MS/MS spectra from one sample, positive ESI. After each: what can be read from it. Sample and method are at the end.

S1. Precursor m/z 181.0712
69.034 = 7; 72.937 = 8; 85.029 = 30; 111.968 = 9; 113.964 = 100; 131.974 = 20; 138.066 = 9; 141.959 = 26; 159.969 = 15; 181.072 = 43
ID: Best ion formula, uncertain: C7H9N4O2+. Some main peaks are unassigned, so the spectrum may be mixed. Eluted at 26 s.

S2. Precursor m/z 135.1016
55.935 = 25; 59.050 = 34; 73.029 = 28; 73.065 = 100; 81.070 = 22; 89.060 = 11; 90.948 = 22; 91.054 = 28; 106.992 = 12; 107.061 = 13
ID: Likely 2-(2-Ethoxyethoxy)ethanol, CCOCCOCCO (C6H14O3, [M+H]+). Class: Organooxygen compounds. (p = 0.75). Eluted at 43 s.
Ranked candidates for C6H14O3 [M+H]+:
  2-(2-Ethoxyethoxy)ethanol, CCOCCOCCO 75%
  other 25%
Peak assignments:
  59.050 C3H7O+ loss of C3H8O2
  73.029 C3H5O2+ loss of C3H10O
  73.065 C4H9O+ (piece *CCOCC)
  81.070 C6H9+ loss of 3 H2O
  89.060 C4H9O2+ loss of C2H6O

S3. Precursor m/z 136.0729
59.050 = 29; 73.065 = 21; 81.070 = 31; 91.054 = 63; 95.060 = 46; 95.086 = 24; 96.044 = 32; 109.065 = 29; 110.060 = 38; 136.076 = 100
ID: Best ion formula, uncertain: C8H10NO+. (p = 0.80). Eluted at 54 s.
Peak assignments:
  59.050 C3H7O+ loss of C5H3N
  81.070 C6H9+ loss of C2HNO
  91.054 C7H7+ loss of CH3NO
  96.044 C5H6NO+ loss of C3H4
  109.065 C7H9O+ loss of HCN
  110.060 C6H8NO+ loss of C2H2
  136.076 precursor

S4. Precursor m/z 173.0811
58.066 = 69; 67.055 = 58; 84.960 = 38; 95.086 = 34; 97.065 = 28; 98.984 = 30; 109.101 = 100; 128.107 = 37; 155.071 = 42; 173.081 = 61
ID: Composition C8H13O4+; not identified further. Possibly formed in the source. Eluted at 74 s.

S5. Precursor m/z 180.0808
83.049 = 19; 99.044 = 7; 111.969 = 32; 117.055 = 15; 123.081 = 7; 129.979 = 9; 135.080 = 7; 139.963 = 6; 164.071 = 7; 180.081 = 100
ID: Not annotated. Eluted at 76 s.

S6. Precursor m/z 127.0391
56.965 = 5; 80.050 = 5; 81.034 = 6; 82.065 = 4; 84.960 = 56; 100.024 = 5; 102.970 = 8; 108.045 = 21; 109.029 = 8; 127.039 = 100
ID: Composition C6H7O3+; not identified further. Eluted at 103 s.

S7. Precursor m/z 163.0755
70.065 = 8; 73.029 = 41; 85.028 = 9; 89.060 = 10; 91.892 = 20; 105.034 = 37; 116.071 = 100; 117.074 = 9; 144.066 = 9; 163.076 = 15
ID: Composition C10H11O2+; not identified further. Some main peaks are unassigned, so the spectrum may be mixed. Eluted at 226 s.

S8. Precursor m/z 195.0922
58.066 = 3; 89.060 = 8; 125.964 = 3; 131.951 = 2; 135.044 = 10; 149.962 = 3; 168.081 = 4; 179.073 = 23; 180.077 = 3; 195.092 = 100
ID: Best ion formula, uncertain: C13H11N2+. Eluted at 244 s.

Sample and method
Sample origin: Homo sapiens
Instrument: Q Exactive
Study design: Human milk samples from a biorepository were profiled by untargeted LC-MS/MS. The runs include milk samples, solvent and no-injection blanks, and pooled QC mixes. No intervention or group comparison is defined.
Material: human milk
Tags: Human milk, Breastmilk
